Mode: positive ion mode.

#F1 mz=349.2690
strong (>30%): 179.1416 [C12H19O+]
medium (5-30%): 91.0538 [C7H7+] 107.0819 109.0609 123.0785 [C8H11O+] 123.1160 [C9H15+] 124.0807 133.0995 [C10H13+] 135.0766 135.1162 [C10H15+] 137.0952 [C9H13O+] 161.1294 180.1442 189.0077 247.2063 [C17H27O+] 259.1232 275.1926 293.2130 294.2166
weak (<5%): 95.0898 107.0592 165.0368 179.1119 245.1081
Assignment: Ion formula probably C22H37O3+. It comes off at 9.3 min.

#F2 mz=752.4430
strong (>30%): 179.0476 308.0898
medium (5-30%): 162.0218 [C5H8NO3S+] 165.0904 [C10H13O2+] 233.0578 309.0937 427.3533
weak (<5%): 116.0152 142.0326 155.0642 166.0949 180.0488 180.1066 181.0449 199.0711 205.0632 205.1230 215.0524 234.0628 245.0606 290.0766 291.0630 308.0205 310.0887 311.0876 319.2216 592.4432 717.5214
Assignment: Likely formula C39H65N3O9S ([M+H]+, ion C39H66N3O9S+). It comes off at 5.8 min.

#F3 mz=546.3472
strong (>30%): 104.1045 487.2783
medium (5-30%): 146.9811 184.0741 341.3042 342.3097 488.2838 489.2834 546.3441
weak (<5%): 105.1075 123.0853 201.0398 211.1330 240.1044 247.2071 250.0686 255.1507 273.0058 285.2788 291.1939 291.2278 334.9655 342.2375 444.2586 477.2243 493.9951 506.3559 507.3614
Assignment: Ion formula probably C28H51NO7P+. The selected precursor is its M+2 isotope peak. It comes off at 7.0 min.

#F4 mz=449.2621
strong (>30%): 112.9987 [CH6O4P+] 149.0943 [C10H13O+] 337.2731 [C21H37O3+]
medium (5-30%): 93.0690 [C7H9+] 95.0834 [C7H11+] 107.0849 [C8H11+] 109.0991 [C8H13+] 133.0965 135.1188 149.1298 [C11H17+] 151.1458 [C11H19+] 161.1313 [C12H17+] 169.0279 175.1492 [C13H19+] 187.0319 189.1252 [C13H17O+] 189.1619 [C14H21+] 203.1418 [C14H19O+] 245.2235 [C18H29+] 263.2359 [C18H31O+] 338.2734
weak (<5%): 81.0682 [C6H9+] 123.0751 137.0579 [C8H9O2+] 137.1350 151.1034 178.0482 322.3147
Assignment: [M+H]+ of C22H41O7P; a weak lead is CCCCCC=CCC=CCCCCCCCC(=O)OCC(O)COP(=O)(O)OC or something close to it. It comes off at 5.9 min.
Possible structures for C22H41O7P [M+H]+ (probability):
  CCCCCC=CCC=CCCCCCCCC(=O)OCC(O)COP(=O)(O)OC (52%)
  CCCCCC=CCC=CCCCCCCCC(=O)OC(CO)COP(=O)(O)OC (in silico) (4%)
  other (44%)

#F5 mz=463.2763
strong (>30%): 337.2733 [C21H37O3+]
medium (5-30%): 95.0838 [C7H11+] 98.9842 [H4O4P+] 109.0996 [C8H13+] 123.1137 133.1012 [C10H13+] 135.1153 [C10H15+] 155.0120 165.0890 [C10H13O2+] 183.0416 245.2240 [C18H29+] 263.2369 [C18H31O+] 338.2764
weak (<5%): 105.0663 121.1026 127.0123 137.1279 147.1159 [C11H15+] 149.1306 [C11H17+] 151.0748 161.1321 [C12H17+] 163.1456 175.1443 177.0903 177.1603 191.1086 205.1170 415.2575 [C22H40O5P+]
Assignment: [M+H]+ of C23H43O7P; a weak lead is CCCCCC=CCC=CCCCCCCCC(=O)OCC(O)COP(=O)(O)OCC or something close to it. It comes off at 6.4 min.
Possible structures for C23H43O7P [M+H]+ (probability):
  CCCCCC=CCC=CCCCCCCCC(=O)OCC(O)COP(=O)(O)OCC (23%)
  CCCCCC=CCC=CCCCCCCCC(=O)OC(CO)COP(=O)(O)OCC (in silico) (5%)
  other (72%)

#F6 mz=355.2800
strong (>30%): 93.0703 [C7H9+] 95.0836 [C7H11+] 105.0695 [C8H9+] 107.0859 [C8H11+] 109.1005 [C8H13+] 119.0837 [C9H11+] 121.1009 [C9H13+] 123.1161 [C9H15+] 133.0999 [C10H13+] 135.1142 [C10H15+] 147.1172 [C11H15+] 149.1315 [C11H17+] 161.1318 [C12H17+] 163.1474 [C12H19+] 175.1463 [C13H19+] 245.2255 [C18H29+] 263.2381 [C18H31O+]
medium (5-30%): 81.0701 [C6H9+] 91.0527 [C7H7+] 96.0863 97.0994 [C7H13+] 137.1311 [C10H17+] 151.1493 165.1627 [C12H21+] 177.1617 [C13H21+] 189.1618 [C14H21+] 264.2387 337.2759
Assignment: Likely formula C21H38O4 ([M+H]+, ion C21H39O4+). It comes off at 8.1 min.

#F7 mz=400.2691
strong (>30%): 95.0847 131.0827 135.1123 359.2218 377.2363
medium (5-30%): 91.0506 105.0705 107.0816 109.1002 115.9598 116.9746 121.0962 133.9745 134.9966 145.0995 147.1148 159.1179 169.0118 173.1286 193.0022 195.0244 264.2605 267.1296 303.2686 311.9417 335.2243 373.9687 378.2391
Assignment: Ion formula probably C21H38NO6+. Much of the strong signal is not assigned to this ion. It comes off at 9.3 min.

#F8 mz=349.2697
strong (>30%): 179.1420 [C12H19O+]
medium (5-30%): 123.0798 [C8H11O+] 180.1454 349.2741 [precursor]
weak (<5%): 108.0558 109.0628 119.0852 135.0773 151.0757 167.1391 179.0914 193.1574 [C13H21O+] 201.1561 295.1936 296.1923 331.2602
Assignment: [M+H]+ of C22H36O3; a weak lead is 12,15-Epoxy-13,14-dimethyleicosa-10,12,14-trienoic acid, CCCCCc1oc(C=CCCCCCCCCC(=O)O)c(C)c1C or something close to it. It comes off at 7.2 min.
Possible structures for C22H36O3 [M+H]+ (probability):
  12,15-Epoxy-13,14-dimethyleicosa-10,12,14-trienoic acid, CCCCCc1oc(C=CCCCCCCCCC(=O)O)c(C)c1C (32%)
  10-(4-octylfuran-3-yl)dec-8-enoic acid, CCCCCCCCc1cocc1CC=CCCCCCCC(=O)O (4%)
  other (64%)

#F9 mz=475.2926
strong (>30%): 251.0469 307.1082 [C16H20O4P+] 363.1707 [C20H28O4P+]
medium (5-30%): 195.1076 252.0562 308.1137 364.1755
weak (<5%): 91.0517 107.0813 147.1176 175.1516 178.0472 179.1459 183.0137 205.1317 309.1200 363.0965 365.1743 419.2318
Assignment: Likely formula C28H43O4P ([M+H]+, ion C28H44O4P+). It comes off at 8.2 min.
Possible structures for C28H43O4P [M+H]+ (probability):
  bis(2,4-ditert-butylphenyl) hydrogen phosphate, CC(C)(C)c1ccc(OP(=O)(O)Oc2ccc(C(C)(C)C)cc2C(C)(C)C)c(C(C)(C)C)c1 (30%)
  bis(2,6-ditert-butylphenyl) hydrogen phosphate, CC(C)(C)c1cccc(C(C)(C)C)c1OP(=O)(O)Oc1c(C(C)(C)C)cccc1C(C)(C)C (7%)
  CC(C)(C)CC(C)(C)c1ccc(OP(=O)(O)Oc2ccc(C(C)(C)CC(C)(C)C)cc2)cc1 (4%)
  bis(3,5-ditert-butylphenyl) hydrogen phosphate, CC(C)(C)c1cc(OP(=O)(O)Oc2cc(C(C)(C)C)cc(C(C)(C)C)c2)cc(C(C)(C)C)c1 (3%)
  other (56%)

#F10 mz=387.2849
strong (>30%): 151.0745 [C9H11O2+] 191.1066 [C12H15O2+]
medium (5-30%): 135.0785 [C9H11O+] 153.0920 161.0926 163.1134 165.0924 173.0981 175.1130 176.0792 177.0918 [C11H13O2+] 189.1254 [C13H17O+] 192.1108 205.1226 [C13H17O2+]
weak (<5%): 145.1029 149.0932 150.0944 152.0743 154.0612 163.1542 176.1144 178.0918 190.0965 190.1320 197.0759 311.1907 385.2872 387.2836 [precursor]
Assignment: Ion formula probably C25H39O3+. It comes off at 8.0 min.

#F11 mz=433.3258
strong (>30%): 151.0743 [C9H11O2+] 161.1318 [C12H17+] 253.1949 271.2056 [C19H27O+] 289.2154 [C19H29O2+]
medium (5-30%): 105.0711 [C8H9+] 119.0838 [C9H11+] 123.0783 [C8H11O+] 123.1134 147.1147 [C11H15+] 152.0805 157.1021 [C12H13+] 159.1157 [C12H15+] 161.0920 162.1342 173.1315 [C13H17+] 191.1062 [C12H15O2+] 201.1609 [C15H21+] 205.1204 [C13H17O2+] 254.1970 255.2093 [C19H27+] 272.2089 273.2168 [C19H29O+] 290.2192
weak (<5%): 121.1011 [C9H13+] 177.0927 199.1443 401.3542
Assignment: [M+H]+ of C27H44O4; probably Chlorogenin, CC1CCC2(OC1)OC1CC3C4CC(O)C5CC(O)CCC5(C)C4CCC3(C)C1C2C or a near isomer. It comes off at 6.8 min.
Possible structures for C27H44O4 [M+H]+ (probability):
  Gitogenin, CC1CCC2(OC1)OC1CC3C4CCC5CC(O)C(O)CC5(C)C4CCC3(C)C1C2C (30%)
  5beta-spirostan-1beta,3alpha-diol, CC1CCC2(OC1)OC1CC3C4CCC5CC(O)CC(O)C5(C)C4CCC3(C)C1C2C (9%)
  Digalogenin, CC1CCC2(OC1)OC1C(O)C3C4CCC5CC(O)CCC5(C)C4CCC3(C)C1C2C (8%)
  CC1CCC2(OC1)OC1CC3C4CCC5C(O)C(O)CCC5(C)C4CCC3(C)C1C2C (7%)
  Chlorogenin, CC1CCC2(OC1)OC1CC3C4CC(O)C5CC(O)CCC5(C)C4CCC3(C)C1C2C (6%)
  other (40%)

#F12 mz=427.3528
strong (>30%): 165.0903 [C10H13O2+] 189.0923 203.1068 [C13H15O2+]
medium (5-30%): 137.0944 [C9H13O+] 149.0962 [C10H13O+] 149.1268 151.0747 [C9H11O2+] 163.1063 166.0926 177.0932 189.1300 190.0940 191.1115 204.1094 205.1225 [C13H17O2+] 217.1209 [C14H17O2+] 427.3507 [precursor]
weak (<5%): 85.0276 109.0990 [C8H13+] 137.1358 175.0784 179.1087 187.1481 188.0839 201.1216 219.1340 231.1412 245.1540 [C16H21O2+]
Assignment: Ion formula probably C29H47O2+. This scan alone may not settle the call. It comes off at 8.4 min.
Possible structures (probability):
  CC(C)=CCCC(C)=CCCC(C)CCCC1(C)CCc2c(C)c(O)c(C)c(C)c2O1 as [M+H]+ (20%)
  Cc1c(C)c2c(c(C)c1O)CC(=O)C(C)(CCCC(C)CCCC(C)CCCC(C)C)O2 as [M+H-H2O]+ (5%)
  other (75%)

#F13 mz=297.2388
strong (>30%): 105.0685 [C8H9+] 107.0826 119.0857 [C9H11+] 147.1160 [C11H15+]
medium (5-30%): 79.0537 [C6H7+] 91.0516 93.0686 [C7H9+] 95.0851 [C7H11+] 99.0816 [C6H11O+] 109.1005 [C8H13+] 121.0980 131.0817 133.1000 [C10H13+] 141.1273 [C9H17O+] 145.1018 [C11H13+] 148.1214 149.0990 149.1294 153.1230 159.1149 [C12H15+] 161.1313 [C12H17+] 163.1142 163.1492 167.1449 173.1376 186.2176 243.2097 [C18H27+] 261.2193 [C18H29O+]
Assignment: Likely formula C18H32O3 ([M+H]+, ion C18H33O3+). It comes off at 6.8 min.

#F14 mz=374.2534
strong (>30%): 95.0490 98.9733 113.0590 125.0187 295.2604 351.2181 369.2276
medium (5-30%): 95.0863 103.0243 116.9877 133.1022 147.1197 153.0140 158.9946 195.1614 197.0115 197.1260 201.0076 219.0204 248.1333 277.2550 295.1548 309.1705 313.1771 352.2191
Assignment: Ion formula probably C19H36NO6+. This scan alone may not settle the call. Much of the strong signal is not assigned to this ion. It comes off at 9.5 min.

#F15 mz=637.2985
strong (>30%): 337.0235 393.0857 [C15H23O8P2+] 525.1779 [C25H35O8P2+] 581.2417 [C29H43O8P2+] 582.2455
medium (5-30%): 147.1161 [C11H15+] 239.0477 338.0271 394.0895 469.1160 [C21H27O8P2+] 526.1832 583.2498 637.3051 [precursor]
weak (<5%): 133.1011 141.0655 148.1205 163.0142 189.1619 227.0469 260.9928 295.1093 355.0344 395.0905 449.1407 470.1221 527.1800 552.2781 582.1887
Assignment: Ion formula probably C33H51O8P2+. It comes off at 9.7 min.
Possible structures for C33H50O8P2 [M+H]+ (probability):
  CC(C)(C)c1ccc(OP2(=O)OCC3(CO2)COP(=O)(Oc2ccc(C(C)(C)C)cc2C(C)(C)C)OC3)c(C(C)(C)C)c1 (29%)
  other (71%)

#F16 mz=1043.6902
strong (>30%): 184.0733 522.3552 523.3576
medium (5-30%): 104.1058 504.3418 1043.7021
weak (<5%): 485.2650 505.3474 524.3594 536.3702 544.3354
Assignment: Composition C52H105N2O14P2+; not identified further. Much of the strong signal is not assigned to this ion. It comes off at 6.0 min.

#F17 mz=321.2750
strong (>30%): 91.0527 [C7H7+] 93.0681 [C7H9+] 95.0839 [C7H11+] 105.0676 [C8H9+] 107.0838 [C8H11+] 109.1000 [C8H13+] 119.0841 [C9H11+] 133.0993 [C10H13+]
medium (5-30%): 79.0529 [C6H7+] 81.0321 [C5H5O+] 81.0679 [C6H9+] 87.0426 [C4H7O2+] 95.0489 [C6H7O+] 113.0588 [C6H9O2+] 117.0667 121.0996 [C9H13+] 123.0795 [C8H11O+] 123.1163 [C9H15+] 131.0837 [C10H11+] 135.1165 [C10H15+] 145.0995 [C11H13+] 147.1145 [C11H15+] 149.1315 [C11H17+] 151.1115 [C10H15O+] 159.1130 161.1312 [C12H17+] 173.1318 [C13H17+] 321.2765 [precursor]
Assignment: Likely formula C21H36O2 ([M+H]+, ion C21H37O2+). It comes off at 7.9 min.
Possible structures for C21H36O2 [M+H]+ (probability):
  pregnanediol, CC(O)C1CCC2C3CCC4CC(O)CCC4(C)C3CCC12C (12%)
  bolasterone m, CC1CC2CC(O)CCC2(C)C2CCC3(C)C(CCC3(C)O)C12 (6%)
  CC12CCCC(CO)C1CCC1C2CCC2(C)C1CCC2(C)O (4%)
  other (78%)

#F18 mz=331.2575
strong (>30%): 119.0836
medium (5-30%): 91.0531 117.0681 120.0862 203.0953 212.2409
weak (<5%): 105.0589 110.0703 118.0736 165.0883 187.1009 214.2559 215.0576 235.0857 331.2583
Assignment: Ion formula probably C20H36NaO2+. This scan alone may not settle the call. It comes off at 6.9 min.

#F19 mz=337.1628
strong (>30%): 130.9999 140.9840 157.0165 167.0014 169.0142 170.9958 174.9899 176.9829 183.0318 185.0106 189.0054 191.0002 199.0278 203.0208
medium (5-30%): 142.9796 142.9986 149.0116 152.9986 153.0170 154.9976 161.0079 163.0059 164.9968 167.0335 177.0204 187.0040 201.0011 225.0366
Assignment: Reads as metal adduct ion. It comes off at 9.1 min.

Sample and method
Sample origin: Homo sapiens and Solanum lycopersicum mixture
MS platform: maXis
Preparation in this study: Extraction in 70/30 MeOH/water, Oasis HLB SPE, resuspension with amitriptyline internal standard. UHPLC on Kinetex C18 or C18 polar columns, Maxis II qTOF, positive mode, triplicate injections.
Extract: 70/30 methanol/water, SPE Oasis HLB
Serum percent: 20
Material: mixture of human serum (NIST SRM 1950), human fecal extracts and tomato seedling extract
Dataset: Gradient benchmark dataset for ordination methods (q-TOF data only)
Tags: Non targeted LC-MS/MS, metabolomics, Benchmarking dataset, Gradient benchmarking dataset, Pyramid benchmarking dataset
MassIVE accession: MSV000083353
